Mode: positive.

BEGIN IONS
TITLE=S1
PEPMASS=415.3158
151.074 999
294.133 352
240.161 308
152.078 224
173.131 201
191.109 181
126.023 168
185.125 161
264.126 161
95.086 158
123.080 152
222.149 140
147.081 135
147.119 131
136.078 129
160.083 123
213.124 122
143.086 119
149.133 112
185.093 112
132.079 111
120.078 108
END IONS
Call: Fragments with one fitting formula: 149.133 C11H17+, 143.086 C11H11+, 95.086 C7H11+. RT 267 s.

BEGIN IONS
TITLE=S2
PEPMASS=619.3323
250.106 999
540.005 946
373.174 769 C20H25N2O5+
477.989 520
206.119 403
277.191 347 C16H25N2O2+
558.018 307
363.195 274 C24H27O3+
454.272 260
455.991 192
393.968 178
464.216 175 C23H32N2O8+•
475.986 167
589.298 158 C30H43N3O9+•
465.221 153 C23H33N2O8+ loss of C8H14N2O
116.072 151
413.977 130
331.953 126
391.193 123 C16H29N3O8+•
415.970 116
374.174 114 C21H26O6+•
289.945 98
END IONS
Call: Tentative composition C31H47N4O9+. RT 269 s.

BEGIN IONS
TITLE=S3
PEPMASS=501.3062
245.164 999 C15H21N2O+
217.168 621
273.159 284 C16H21N2O2+
116.070 260 C5H10NO2+
134.096 178 C9H12N+
246.167 163
98.095 157
132.083 112
124.040 74 C6H6NO2+
120.080 61 C8H10N+
150.058 60
201.124 60 C9H17N2O3+
86.099 59
274.152 57
229.153 55
218.175 50 C11H24NO3+
166.084 49
185.132 48 C14H17+
229.127 44
281.130 37
135.090 37
297.071 36
END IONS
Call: Likely formula C27H40N4O5 ([M+H]+, ion C27H41N4O5+). This scan alone may not settle the call. RT 269 s.

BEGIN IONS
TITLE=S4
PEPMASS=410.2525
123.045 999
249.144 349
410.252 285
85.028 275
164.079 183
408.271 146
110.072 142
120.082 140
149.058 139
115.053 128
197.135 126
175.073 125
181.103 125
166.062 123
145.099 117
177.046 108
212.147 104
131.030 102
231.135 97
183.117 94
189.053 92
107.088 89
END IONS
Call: Tentative composition C22H36NO6+. RT 271 s.

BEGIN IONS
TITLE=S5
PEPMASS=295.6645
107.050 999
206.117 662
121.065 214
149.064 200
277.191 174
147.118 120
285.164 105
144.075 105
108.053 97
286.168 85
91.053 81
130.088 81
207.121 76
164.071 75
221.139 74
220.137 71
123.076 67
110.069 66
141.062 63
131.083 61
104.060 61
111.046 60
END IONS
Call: No annotation. RT 271 s.

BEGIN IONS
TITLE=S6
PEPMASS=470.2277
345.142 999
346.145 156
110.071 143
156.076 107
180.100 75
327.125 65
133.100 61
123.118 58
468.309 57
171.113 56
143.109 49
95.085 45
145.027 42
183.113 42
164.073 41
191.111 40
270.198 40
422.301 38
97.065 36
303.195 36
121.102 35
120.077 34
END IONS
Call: Fragments with one fitting formula: 156.076 C6H10N3O2+, 110.071 C5H8N3+. RT 272 s.

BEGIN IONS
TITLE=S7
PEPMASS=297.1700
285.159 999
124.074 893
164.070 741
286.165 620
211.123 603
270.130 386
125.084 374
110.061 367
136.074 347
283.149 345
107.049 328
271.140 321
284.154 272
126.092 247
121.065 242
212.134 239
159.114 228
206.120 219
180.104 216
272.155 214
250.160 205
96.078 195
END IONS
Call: Tentative composition C16H25O5+. The call may need more than this one scan. Much of the strong signal is not assigned to this ion. RT 272 s.

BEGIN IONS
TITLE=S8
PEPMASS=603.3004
313.176 999 C15H25N2O5+
227.103 290 C10H15N2O4+
263.140 201 C14H19N2O3+
341.173 199
200.091 193 C9H14NO4+
314.180 192
120.080 133 C8H10N+
251.136 114
228.089 88
295.168 85 C20H23O2+
116.073 83
313.121 79 C22H17O2+
267.170 64 C14H23N2O3+
182.086 55
488.240 54 C25H34N3O7+ loss of C5H9NO2
166.086 51 C9H12NO2+
269.145 51 C8H21N4O6+
323.156 48 C11H23N4O7+
486.269 45 C24H40NO9+ loss of C6H3N3
342.171 42 C20H24NO4+
347.158 41
221.131 38
END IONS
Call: Tentative composition C30H43N4O9+. RT 272 s.

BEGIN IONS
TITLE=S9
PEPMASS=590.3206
343.164 999 C19H23N2O4+
344.169 345
468.246 211 C26H34N3O5+ loss of C8H10O
467.238 195 C26H33N3O5+•
466.231 145 C26H32N3O5+ loss of C8H12O
469.254 125 C26H35N3O5+•
345.172 25
END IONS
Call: Likely formula C34H43N3O6 ([M+H]+, ion C34H44N3O6+). This scan alone may not settle the call. RT 274 s.
Chance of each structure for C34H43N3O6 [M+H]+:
- O=C(CCc1ccc(O)cc1)NCCCCN(CCCNC(=O)CCc1ccc(O)cc1)C(=O)CCc1ccc(O)cc1 (in silico), p=0.14
- other, p=0.86

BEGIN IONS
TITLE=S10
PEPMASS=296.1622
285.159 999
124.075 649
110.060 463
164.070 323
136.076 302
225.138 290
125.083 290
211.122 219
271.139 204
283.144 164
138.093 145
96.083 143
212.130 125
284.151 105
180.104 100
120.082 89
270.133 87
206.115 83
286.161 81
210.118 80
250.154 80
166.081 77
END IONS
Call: Fragments with one fitting formula: 136.076 C8H10NO+, 110.060 C6H8NO+. Often a marker: 136.076 (tyrosine immonium); isomers are possible. RT 275 s.

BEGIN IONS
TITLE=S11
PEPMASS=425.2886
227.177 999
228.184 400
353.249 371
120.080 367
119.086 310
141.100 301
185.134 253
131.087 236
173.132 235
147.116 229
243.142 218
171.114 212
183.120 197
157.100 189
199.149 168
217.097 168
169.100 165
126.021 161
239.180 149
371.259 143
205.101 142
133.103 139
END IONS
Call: Precursor loses 3 H2O to 371.259. Fragments with one fitting formula: 173.132 C13H17+, 147.116 C11H15+, 120.080 C8H10N+, 119.086 C9H11+. Often a marker: 120.080 (phenylalanine immonium); isomers are possible. RT 279 s.

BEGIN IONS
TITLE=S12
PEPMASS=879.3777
177.053 999 C8H7N3O2+•
615.235 545
439.183 406
616.235 260
323.092 172
440.184 155
587.235 153
411.187 147
178.055 137
371.260 103 C27H33N+•
437.172 79
412.190 75
879.374 72 C48H55N4O12+ precursor
617.237 63
588.235 57
377.202 49
229.154 48 C11H21N2O3+
293.206 45 C13H29N2O5+
441.192 39
169.096 39
613.221 39
341.117 37
END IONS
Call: Likely formula C48H54N4O12 ([M+H]+, ion C48H55N4O12+). RT 279 s.

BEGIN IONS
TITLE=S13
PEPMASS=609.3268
180.102 999 C10H14NO2+
303.169 341 C17H23N2O3+
181.105 144
304.170 81
182.081 60 C9H12NO3+
287.140 48 C16H19N2O3+
484.243 28
482.232 26
185.130 25
124.080 23
483.224 22
121.087 22
164.071 21
228.140 21
197.076 20
361.171 20
END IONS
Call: Tentative composition C33H45N4O7+. Likely class: Tetrapyrroles and derivatives. RT 279 s.

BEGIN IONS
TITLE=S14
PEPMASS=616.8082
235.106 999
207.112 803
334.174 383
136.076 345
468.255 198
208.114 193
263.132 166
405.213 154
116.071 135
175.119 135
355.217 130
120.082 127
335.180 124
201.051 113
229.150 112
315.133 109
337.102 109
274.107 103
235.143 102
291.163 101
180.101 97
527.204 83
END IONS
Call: Fragments with one fitting formula: 136.076 C8H10NO+, 116.071 C5H10NO2+. Often a marker: 136.076 (tyrosine immonium); isomers are possible. RT 282 s.

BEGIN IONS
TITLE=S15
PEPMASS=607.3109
180.101 999 C10H14NO2+
303.171 289 C17H23N2O3+
197.084 103 C13H11NO+•
181.105 92
304.174 73
202.140 59
182.087 54
124.071 42
519.254 40
290.105 37
413.270 35
183.078 35
320.199 34
465.197 33
235.116 32
203.081 32
303.117 32
484.237 29
287.140 28
164.078 27
96.043 27
260.104 27
END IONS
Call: Likely formula C33H42N4O7 ([M+H]+, ion C33H43N4O7+). Likely class: Tetrapyrroles and derivatives. RT 282 s.

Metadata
Sample origin: Mus musculus
MS platform: maXis
Study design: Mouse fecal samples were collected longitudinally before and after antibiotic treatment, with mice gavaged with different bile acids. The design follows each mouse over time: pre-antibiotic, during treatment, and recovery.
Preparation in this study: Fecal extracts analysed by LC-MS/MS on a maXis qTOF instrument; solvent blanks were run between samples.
Sample metadata: time: before antibiotics; treatment: antibiotics (ampicillin, vancomycin, neomycin, metronidazole) and bile acid gavage; method: maXis qTOF, LC-MS/MS; material: feces
Data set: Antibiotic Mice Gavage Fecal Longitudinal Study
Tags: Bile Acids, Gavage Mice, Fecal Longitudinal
